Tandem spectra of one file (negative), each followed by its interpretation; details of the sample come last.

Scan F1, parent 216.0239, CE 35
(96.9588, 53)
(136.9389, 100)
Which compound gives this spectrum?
Likely inorganic or metal-containing ion. Observed at 885 s.

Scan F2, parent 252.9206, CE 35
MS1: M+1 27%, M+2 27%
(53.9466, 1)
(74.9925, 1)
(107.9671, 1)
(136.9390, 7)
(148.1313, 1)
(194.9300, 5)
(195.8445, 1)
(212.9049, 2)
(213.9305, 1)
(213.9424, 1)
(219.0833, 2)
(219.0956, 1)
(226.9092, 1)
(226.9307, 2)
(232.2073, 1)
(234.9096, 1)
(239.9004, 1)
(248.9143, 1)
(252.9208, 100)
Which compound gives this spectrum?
Likely inorganic or metal-containing ion. Observed at 902 s.

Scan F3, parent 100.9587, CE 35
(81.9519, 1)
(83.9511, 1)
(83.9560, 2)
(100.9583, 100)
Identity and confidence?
Likely inorganic or metal-containing ion. Observed at 872 s.

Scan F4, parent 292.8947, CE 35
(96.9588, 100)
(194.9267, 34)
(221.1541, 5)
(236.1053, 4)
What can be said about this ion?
Likely inorganic or metal-containing ion. Observed at 879 s.

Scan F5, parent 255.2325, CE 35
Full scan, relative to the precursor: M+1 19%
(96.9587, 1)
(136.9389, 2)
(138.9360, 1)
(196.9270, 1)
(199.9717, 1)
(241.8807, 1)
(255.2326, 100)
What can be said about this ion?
Likely formula C16H32O2 ([M-H]-, ion C16H31O2-). Observed at 900 s.

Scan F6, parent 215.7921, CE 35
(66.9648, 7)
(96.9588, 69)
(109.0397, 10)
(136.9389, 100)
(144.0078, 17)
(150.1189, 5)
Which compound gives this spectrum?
Likely inorganic or metal-containing ion. The spectrum may be mixed. Observed at 878 s.

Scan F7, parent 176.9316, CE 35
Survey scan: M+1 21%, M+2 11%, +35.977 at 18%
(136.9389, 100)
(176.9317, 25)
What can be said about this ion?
Likely inorganic or metal-containing ion. Observed at 901 s.

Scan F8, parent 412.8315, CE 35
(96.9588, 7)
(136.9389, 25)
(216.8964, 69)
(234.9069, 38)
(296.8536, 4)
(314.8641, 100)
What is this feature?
Likely inorganic or metal-containing ion. Observed at 879 s.

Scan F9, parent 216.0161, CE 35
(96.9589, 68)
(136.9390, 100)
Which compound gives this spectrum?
Likely inorganic or metal-containing ion. Observed at 874 s.

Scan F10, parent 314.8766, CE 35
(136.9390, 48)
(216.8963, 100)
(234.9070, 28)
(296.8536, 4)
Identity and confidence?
Likely inorganic or metal-containing ion. The spectrum may be mixed. Observed at 873 s.

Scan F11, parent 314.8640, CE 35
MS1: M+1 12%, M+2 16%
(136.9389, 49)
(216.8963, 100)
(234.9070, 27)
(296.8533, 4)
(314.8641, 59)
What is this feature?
Likely inorganic or metal-containing ion. Observed at 874 s.

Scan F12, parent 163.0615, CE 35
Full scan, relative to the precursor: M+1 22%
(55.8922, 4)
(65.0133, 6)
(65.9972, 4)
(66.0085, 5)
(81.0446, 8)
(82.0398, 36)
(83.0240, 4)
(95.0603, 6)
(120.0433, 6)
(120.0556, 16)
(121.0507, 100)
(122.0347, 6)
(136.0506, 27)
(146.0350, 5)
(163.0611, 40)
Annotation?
Losses from the precursor: HCN to 136.0506, C2H2O to 121.0507, HNCO to 120.0556. Observed at 899 s.

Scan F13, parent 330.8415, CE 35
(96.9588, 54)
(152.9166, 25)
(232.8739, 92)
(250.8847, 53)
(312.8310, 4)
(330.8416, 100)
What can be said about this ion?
Likely inorganic or metal-containing ion. Observed at 877 s.

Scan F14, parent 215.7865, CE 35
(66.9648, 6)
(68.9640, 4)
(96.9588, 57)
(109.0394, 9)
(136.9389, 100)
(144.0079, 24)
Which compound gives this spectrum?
Likely inorganic or metal-containing ion. The spectrum may be mixed. Observed at 878 s.

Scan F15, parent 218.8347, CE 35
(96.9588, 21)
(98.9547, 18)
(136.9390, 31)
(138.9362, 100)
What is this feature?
Likely inorganic or metal-containing ion. The spectrum may be mixed. Observed at 880 s.

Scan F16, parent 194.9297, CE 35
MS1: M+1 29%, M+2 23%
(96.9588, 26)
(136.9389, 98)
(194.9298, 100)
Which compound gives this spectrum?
Likely inorganic or metal-containing ion. Observed at 903 s.

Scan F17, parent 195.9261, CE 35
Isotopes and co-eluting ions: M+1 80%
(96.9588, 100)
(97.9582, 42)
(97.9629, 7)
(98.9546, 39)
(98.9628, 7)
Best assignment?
Likely inorganic or metal-containing ion. Observed at 875 s.

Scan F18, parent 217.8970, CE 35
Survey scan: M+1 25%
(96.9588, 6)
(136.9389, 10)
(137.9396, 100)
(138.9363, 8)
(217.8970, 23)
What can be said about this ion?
Likely inorganic or metal-containing ion. Observed at 883 s.

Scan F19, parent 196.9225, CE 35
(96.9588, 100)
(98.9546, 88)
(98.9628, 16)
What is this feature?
Likely inorganic or metal-containing ion. Observed at 874 s.

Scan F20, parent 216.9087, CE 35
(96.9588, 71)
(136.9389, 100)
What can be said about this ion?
Likely inorganic or metal-containing ion. The spectrum may be mixed. Observed at 875 s.

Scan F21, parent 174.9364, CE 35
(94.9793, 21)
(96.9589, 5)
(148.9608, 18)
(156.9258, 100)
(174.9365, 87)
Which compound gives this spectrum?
Likely inorganic or metal-containing ion. Observed at 896 s.

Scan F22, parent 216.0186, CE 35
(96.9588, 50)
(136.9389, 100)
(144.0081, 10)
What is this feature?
Likely inorganic or metal-containing ion. Observed at 897 s.

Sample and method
Instrument: Q Exactive
Study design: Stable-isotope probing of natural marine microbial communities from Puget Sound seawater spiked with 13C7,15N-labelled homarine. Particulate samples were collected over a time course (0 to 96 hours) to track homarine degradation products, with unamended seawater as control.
Run type: blank
Method: HILIC negative mode DDA
Data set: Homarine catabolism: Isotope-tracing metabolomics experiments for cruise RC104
